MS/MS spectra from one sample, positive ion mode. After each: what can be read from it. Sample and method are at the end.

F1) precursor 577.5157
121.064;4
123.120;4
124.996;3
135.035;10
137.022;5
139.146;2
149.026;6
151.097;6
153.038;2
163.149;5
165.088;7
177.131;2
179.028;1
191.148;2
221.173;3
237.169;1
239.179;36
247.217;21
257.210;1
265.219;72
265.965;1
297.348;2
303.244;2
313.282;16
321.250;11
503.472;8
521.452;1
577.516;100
Tentative composition C37H69O4+. A better scan would help confirm this. It comes off at 28.4 min.

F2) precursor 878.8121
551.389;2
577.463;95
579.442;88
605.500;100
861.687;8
Tentative composition C55H108NO6+. Much of the strong signal is not assigned to this ion. It comes off at 28.4 min.

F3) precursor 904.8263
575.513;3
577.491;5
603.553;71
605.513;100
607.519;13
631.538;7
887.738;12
C57H110NO6+; most likely C57H106O6 as [M+NH4]+. No structure assigned. A better scan would help confirm this. Confidence 0.75. It comes off at 28.4 min.
Assigned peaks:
  m/z 605.513 C38H69O5+
  m/z 603.553 C36H75O6+

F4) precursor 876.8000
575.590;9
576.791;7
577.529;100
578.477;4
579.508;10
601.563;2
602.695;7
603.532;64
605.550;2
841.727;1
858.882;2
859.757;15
Composition C55H106NO6+; not identified further. It comes off at 28.4 min.

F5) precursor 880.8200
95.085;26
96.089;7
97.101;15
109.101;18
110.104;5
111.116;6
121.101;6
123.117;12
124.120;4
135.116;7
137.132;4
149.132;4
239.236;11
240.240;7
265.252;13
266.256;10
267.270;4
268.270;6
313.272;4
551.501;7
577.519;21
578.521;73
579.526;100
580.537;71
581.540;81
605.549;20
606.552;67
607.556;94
Composition C55H108NO6+; not identified further. The selected precursor is its M+2 isotope peak. It comes off at 28.4 min.

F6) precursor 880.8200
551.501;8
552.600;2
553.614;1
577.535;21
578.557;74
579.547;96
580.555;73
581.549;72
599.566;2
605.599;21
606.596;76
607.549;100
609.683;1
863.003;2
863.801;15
Tentative composition C55H108NO6+. The selected precursor is its M+2 isotope peak. It comes off at 28.4 min.

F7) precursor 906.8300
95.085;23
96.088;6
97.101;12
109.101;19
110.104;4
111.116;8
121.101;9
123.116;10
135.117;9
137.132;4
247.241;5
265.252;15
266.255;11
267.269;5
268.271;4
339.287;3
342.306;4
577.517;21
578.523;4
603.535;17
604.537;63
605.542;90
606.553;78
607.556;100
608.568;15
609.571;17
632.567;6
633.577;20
Tentative composition C57H110NO6+. The selected precursor is its M+2 isotope peak. It comes off at 28.4 min.

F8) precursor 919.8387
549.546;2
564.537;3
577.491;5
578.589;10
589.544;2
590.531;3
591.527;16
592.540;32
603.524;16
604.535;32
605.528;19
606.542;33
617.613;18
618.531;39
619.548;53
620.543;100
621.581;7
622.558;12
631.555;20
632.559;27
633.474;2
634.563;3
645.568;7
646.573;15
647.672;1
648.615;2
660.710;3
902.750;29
Composition C57H111N2O6+; not identified further. Another ion of the same compound would help confirm this. It comes off at 28.5 min.

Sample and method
Organism: Homo sapiens
Mass spectrometer: LTQ Velos ETD
Sample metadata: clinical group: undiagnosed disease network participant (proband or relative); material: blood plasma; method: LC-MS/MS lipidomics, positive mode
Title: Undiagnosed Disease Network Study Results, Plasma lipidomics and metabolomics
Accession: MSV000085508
